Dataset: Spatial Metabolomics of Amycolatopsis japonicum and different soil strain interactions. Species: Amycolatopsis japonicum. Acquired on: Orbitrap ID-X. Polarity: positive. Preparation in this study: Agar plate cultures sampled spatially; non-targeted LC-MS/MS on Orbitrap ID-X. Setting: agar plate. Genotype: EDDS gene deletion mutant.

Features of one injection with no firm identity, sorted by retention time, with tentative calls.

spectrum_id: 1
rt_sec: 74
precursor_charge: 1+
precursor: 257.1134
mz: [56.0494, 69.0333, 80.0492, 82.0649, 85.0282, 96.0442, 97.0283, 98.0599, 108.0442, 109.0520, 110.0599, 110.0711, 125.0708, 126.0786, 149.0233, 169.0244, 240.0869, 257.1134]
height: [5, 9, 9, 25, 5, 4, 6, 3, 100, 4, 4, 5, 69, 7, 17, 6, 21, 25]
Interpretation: Mass differences fit NH3 to 240.0869, C5H8O4 to 125.0708. [M+H]+ of C11H16N2O5; best candidate, uncertain: 1-(beta-Ribofuranosyl)-1,4-dihydronicotinamide, NC(=O)C1=CN(C2OC(CO)C(O)C2O)C=CC1.
Chance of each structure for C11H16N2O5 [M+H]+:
- 1-(beta-Ribofuranosyl)-1,4-dihydronicotinamide, NC(=O)C1=CN(C2OC(CO)C(O)C2O)C=CC1: 52%
- none of these: 48%

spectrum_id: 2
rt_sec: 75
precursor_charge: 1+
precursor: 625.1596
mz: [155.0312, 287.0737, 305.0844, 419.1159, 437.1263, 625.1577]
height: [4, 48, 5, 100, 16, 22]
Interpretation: C22H34NaO19+; most likely C22H34O19 as [M+Na]+. No structure assigned. Class: Organooxygen compounds.
Chance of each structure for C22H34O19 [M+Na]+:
- Ribocitrin, O=C(O)CCC(CC(=O)O)(OC1OC(CO)C(OC2OC(CO)C(O)C2OC2OC(CO)C(O)C2O)C1O)C(=O)O: 46%
- O=C(O)CCC(CC(=O)O)(OC1OC(CO)C(OC2OC(CO)C(O)C2O)C1OC1OC(CO)C(O)C1O)C(=O)O: 18%
- none of these: 36%

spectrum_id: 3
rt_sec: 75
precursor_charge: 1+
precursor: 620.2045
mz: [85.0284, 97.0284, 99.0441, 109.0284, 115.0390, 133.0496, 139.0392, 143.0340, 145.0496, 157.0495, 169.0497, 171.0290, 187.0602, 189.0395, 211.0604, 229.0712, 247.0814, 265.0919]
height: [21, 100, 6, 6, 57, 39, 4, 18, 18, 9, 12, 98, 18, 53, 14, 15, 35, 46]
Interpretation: C22H38NO19+; most likely C22H34O19 as [M+NH4]+. No structure assigned. Class: Organooxygen compounds.
Chance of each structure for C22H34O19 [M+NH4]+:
- Ribocitrin, O=C(O)CCC(CC(=O)O)(OC1OC(CO)C(OC2OC(CO)C(O)C2OC2OC(CO)C(O)C2O)C1O)C(=O)O: 43%
- O=C(O)CCC(CC(=O)O)(OC1OC(CO)C(OC2OC(CO)C(O)C2O)C1OC1OC(CO)C(O)C1O)C(=O)O: 11%
- none of these: 46%

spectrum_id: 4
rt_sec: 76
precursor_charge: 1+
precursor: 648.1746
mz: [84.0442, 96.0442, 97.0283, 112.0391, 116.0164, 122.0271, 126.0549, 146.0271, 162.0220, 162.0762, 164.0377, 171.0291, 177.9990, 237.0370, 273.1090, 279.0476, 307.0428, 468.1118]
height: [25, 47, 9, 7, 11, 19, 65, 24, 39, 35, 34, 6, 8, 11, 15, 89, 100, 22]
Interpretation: Mass differences fit C6H12O6 to 468.1118. By mass alone: 162.0762 C6H12NO4+, 126.0549 C6H8NO2+, 97.0283 C5H5O2+, 96.0442 C5H6NO+, 84.0442 C4H6NO+. Possible markers: 84.0442 (glutamate or glutamine fragment).

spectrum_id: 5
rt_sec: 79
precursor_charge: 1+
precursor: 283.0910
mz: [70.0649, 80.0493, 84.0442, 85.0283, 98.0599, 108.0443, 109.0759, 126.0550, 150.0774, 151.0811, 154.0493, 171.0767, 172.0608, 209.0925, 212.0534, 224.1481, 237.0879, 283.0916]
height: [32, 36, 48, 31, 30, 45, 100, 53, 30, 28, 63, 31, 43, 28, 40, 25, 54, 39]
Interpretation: Mass differences fit C5H7NO3 to 154.0493. Best ion formula, uncertain: C10H16N2NaO6+. Another ion of the same compound would help confirm this.

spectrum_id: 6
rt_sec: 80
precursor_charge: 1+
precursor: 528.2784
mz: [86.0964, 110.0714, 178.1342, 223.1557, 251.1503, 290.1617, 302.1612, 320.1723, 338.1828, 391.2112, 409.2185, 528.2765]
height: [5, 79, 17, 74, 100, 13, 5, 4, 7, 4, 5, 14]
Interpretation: Best ion formula, uncertain: C22H38N7O8+.

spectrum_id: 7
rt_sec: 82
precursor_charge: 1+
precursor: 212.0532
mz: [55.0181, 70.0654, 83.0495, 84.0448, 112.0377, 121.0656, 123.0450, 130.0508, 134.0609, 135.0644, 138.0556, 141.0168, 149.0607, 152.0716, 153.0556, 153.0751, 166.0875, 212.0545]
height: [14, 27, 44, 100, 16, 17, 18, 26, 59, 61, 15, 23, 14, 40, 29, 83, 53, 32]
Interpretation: [M+Na]+ of C7H11NO5; best candidate, uncertain: 4-(1-carboxyethylamino)-4-oxobutanoic acid, CC(NC(=O)CCC(=O)O)C(=O)O. Class: Carboxylic acids and derivatives. Another ion of the same compound would help confirm this.

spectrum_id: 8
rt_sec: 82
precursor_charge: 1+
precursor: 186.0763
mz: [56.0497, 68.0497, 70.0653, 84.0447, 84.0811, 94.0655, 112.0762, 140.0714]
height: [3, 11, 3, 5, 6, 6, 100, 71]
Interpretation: Mass differences fit CH2O2 to 140.0714, C2H2O3 to 112.0762. Peaks explained: 140.0714 C7H10NO2+, 112.0762 C6H10NO+, 94.0655 C6H8N+, 84.0811 C5H10N+, 84.0447 C4H6NO+, 68.0497 C4H6N+. C8H12NO4+; most likely C8H11NO4 as [M+H]+. No structure assigned.
Chance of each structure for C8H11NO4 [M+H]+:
- CC(=O)CN1C(=O)CCC1C(=O)O (in silico): 9%
- 1-(2-oxopropanoyl)pyrrolidine-2-carboxylic acid, CC(=O)C(=O)N1CCCC1C(=O)O: 5%
- none of these: 86%

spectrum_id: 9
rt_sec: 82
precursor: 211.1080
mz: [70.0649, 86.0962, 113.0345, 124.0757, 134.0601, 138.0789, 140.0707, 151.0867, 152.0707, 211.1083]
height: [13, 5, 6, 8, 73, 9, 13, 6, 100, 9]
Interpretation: [M+H]+ of C10H14N2O3; best candidate, uncertain: CC(=O)NCc1c(CO)cnc(C)c1O.
Chance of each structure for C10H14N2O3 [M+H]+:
- CC(=O)NCc1c(CO)cnc(C)c1O: 59%
- CC(=O)NCc1c(C)cc(C)n(O)c1=O: 4%
- none of these: 37%

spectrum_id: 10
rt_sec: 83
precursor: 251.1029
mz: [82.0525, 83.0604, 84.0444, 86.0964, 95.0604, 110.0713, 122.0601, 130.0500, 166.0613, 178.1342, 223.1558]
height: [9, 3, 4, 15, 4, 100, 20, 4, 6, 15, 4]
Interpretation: Mass differences fit C5H7NO3 to 122.0601. Ion formula C12H15N2O4+; adduct and structure open. This scan alone may not settle the call.

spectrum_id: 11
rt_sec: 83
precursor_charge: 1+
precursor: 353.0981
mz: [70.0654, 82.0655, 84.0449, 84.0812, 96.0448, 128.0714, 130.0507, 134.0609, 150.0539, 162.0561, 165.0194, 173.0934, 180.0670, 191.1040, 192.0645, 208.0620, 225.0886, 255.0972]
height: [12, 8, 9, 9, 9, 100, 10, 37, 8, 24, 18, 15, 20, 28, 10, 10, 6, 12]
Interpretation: Best ion formula, uncertain: C15H17N2O8+. Another ion of the same compound would help confirm this.

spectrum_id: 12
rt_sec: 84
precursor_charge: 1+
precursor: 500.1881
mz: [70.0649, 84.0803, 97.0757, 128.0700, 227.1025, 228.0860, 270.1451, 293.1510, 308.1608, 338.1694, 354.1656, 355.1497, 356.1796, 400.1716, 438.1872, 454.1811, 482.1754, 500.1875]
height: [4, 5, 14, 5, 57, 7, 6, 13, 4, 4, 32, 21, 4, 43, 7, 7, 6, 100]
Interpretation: Mass differences fit CH2O2 to 454.1811. By mass alone: 97.0757 C5H9N2+, 84.0803 C5H10N+, 70.0649 C4H8N+. Candidate ion formulas, none certain: C21H30N3O11+, score 0.83. Top candidate: [M+H]+ of C21H29N3O11.

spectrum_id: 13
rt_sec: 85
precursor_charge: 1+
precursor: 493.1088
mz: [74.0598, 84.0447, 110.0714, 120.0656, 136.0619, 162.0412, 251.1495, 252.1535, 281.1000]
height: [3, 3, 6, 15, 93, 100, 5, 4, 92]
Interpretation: Assigned ions: 251.1495 C12H19N4O2+, 162.0412 C6H4N5O+, 136.0619 C5H6N5+, 120.0656 C4H10NO3+, 110.0714 C5H8N3+. [M+H]+ of C15H21N6O11P, probably N(6)-threonylcarbamoyladenine 5'-monophosphate, CC(O)C(NC(=O)Nc1ncnc2c1ncn2C1OC(COP(=O)(O)O)C(O)C1O)C(=O)O.
Chance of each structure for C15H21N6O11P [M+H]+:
- N(6)-threonylcarbamoyladenine 5'-monophosphate, CC(O)C(NC(=O)Nc1ncnc2c1ncn2C1OC(COP(=O)(O)O)C(O)C1O)C(=O)O: 77%
- none of these: 23%

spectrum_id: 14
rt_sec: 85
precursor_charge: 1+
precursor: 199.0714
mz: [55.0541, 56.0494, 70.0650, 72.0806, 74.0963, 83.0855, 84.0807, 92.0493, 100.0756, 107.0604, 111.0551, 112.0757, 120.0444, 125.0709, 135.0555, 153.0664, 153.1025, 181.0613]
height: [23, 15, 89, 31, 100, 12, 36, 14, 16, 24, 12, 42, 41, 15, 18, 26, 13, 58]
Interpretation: Mass differences fit H2O to 181.0613, CH2O2 to 153.0664, CH2O2 + H2O to 135.0555, C2H2O3 to 125.0709. Fragment formulas: 181.0613 C8H9N2O3+, 70.0650 C4H8N+. Best ion formula, uncertain: C8H11N2O4+.

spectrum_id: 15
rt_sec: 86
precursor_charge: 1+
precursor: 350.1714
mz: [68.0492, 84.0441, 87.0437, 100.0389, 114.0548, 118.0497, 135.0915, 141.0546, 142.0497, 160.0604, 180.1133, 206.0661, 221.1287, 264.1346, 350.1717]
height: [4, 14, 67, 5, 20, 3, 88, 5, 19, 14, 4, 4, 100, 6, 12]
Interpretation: Mass differences fit C5H7NO3 to 221.1287. Best ion formula, uncertain: C17H24N3O5+. Another ion of the same compound would help confirm this.

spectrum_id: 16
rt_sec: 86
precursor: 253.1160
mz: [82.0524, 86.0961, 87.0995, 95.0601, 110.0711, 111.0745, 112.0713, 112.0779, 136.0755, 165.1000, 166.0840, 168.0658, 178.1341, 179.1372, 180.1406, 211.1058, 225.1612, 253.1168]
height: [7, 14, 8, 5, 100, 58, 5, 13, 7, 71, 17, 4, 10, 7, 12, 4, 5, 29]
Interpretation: C10H18N2NaO4+; most likely C10H18N2O4 as [M+Na]+. No structure assigned. Class: Carboxylic acids and derivatives. This scan alone may not settle the call.
Chance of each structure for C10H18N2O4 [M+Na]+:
- N,N'-Diacetyl-lysine, CC(=O)NCCCCC(NC(C)=O)C(=O)O: 38%
- none of these: 62%

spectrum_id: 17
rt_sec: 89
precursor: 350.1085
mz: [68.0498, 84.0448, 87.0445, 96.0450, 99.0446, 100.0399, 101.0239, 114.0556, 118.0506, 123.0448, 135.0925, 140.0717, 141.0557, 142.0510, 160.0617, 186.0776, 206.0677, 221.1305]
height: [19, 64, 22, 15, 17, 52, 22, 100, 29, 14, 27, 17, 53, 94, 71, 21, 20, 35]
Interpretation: C13H20NO10+; most likely C13H19NO10 as [M+H]+. No structure assigned. This scan alone may not settle the call.

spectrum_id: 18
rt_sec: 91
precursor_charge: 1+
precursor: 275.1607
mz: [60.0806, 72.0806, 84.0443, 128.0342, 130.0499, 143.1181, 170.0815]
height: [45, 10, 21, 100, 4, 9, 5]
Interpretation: Best ion formula, uncertain: C12H23N2O5+.

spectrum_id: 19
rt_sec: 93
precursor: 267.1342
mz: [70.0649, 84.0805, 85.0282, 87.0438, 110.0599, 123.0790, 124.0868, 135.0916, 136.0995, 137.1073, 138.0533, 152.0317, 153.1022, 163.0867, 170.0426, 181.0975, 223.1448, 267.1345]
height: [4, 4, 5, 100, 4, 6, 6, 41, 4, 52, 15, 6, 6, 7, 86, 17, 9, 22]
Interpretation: Mass differences fit C5H8O4 to 135.0916. C13H19N2O4+; most likely C13H18N2O4 as [M+H]+. No structure assigned. This scan alone may not settle the call.

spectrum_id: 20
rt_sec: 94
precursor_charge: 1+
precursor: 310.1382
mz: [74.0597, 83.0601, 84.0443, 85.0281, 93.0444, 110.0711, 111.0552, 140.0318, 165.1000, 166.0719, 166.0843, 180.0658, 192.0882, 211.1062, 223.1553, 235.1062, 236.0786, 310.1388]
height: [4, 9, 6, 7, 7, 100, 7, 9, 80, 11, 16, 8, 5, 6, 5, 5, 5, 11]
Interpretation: C12H21N3NaO5+; most likely C12H21N3O5 as [M+Na]+. No structure assigned. This scan alone may not settle the call.
Chance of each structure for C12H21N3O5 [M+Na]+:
- CC(=O)NCCCCC(NC(=O)CNC(C)=O)C(=O)O (in silico): 15%
- none of these: 85%

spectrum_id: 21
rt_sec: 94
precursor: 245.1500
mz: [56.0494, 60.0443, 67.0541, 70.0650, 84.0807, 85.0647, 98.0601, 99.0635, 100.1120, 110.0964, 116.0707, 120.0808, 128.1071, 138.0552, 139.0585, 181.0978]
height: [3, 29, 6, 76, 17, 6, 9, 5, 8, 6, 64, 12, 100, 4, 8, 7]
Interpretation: C11H21N2O4+; most likely C11H20N2O4 as [M+H]+. No structure assigned. Class: Carboxylic acids and derivatives.

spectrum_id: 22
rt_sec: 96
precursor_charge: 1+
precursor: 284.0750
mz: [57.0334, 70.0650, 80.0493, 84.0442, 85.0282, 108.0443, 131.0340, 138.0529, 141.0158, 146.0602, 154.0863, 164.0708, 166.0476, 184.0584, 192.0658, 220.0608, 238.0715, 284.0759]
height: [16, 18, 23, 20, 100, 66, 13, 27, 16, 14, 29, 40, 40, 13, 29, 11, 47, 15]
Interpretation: [M+Na]+ of C10H15NO7; best candidate, uncertain: 2-(3-carboxypropanoylamino)hexanedioic acid, O=C(O)CCCC(NC(=O)CCC(=O)O)C(=O)O. Another ion of the same compound would help confirm this.

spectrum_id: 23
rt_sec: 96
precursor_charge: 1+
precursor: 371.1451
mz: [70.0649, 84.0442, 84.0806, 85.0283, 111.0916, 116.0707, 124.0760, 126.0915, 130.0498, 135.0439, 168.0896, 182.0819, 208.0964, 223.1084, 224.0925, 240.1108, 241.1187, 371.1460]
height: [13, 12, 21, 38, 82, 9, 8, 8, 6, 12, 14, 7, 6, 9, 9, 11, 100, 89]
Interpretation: Best ion formula, uncertain: C16H23N2O8+.

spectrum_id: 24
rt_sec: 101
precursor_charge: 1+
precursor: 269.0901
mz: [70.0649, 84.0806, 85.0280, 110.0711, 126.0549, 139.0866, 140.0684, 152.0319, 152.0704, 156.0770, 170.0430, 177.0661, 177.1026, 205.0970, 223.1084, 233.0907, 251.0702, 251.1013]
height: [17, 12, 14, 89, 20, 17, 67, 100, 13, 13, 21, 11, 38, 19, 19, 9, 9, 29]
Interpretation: Best ion formula, uncertain: C10H18KN2O4+. Another ion of the same compound would help confirm this.

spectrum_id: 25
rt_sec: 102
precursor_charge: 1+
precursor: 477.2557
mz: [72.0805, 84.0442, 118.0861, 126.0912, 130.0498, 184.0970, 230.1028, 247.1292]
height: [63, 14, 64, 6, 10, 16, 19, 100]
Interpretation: By mass alone: 130.0498 C5H8NO3+, 126.0912 C7H12NO+, 118.0861 C5H12NO2+, 84.0442 C4H6NO+, 72.0805 C4H10N+. Candidate ion formulas, none certain: C20H37N4O9+, score 0.28.
